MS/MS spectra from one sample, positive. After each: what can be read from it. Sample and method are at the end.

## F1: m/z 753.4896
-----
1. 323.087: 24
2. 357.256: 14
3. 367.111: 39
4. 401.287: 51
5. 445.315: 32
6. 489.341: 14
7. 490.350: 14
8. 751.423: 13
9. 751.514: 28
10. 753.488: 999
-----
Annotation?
Candidate ion formulas, none certain: C38H74O12P+ 0.09. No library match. RT = 6.0 min

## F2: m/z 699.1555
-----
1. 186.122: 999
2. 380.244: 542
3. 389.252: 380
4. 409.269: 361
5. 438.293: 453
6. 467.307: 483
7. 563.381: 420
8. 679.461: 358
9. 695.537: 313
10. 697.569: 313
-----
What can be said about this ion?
Formula: undetermined. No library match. RT = 6.8 min

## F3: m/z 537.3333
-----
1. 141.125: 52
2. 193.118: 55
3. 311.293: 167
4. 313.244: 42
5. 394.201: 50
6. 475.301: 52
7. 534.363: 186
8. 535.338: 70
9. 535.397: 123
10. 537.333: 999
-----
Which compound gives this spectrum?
Formula: undetermined. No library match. RT = 5.6 min

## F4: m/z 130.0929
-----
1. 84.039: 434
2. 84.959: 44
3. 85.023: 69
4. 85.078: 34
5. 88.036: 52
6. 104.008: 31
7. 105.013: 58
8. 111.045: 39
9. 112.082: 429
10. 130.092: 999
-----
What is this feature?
Mass differences fit H2O to 112.082. Formula: undetermined. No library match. RT = 0.3 min

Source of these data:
Organism: Homo sapiens
Instrument: maXis
Run details: clinical group: healthy; material: skin
Data set: DrugMetabolism
Accession: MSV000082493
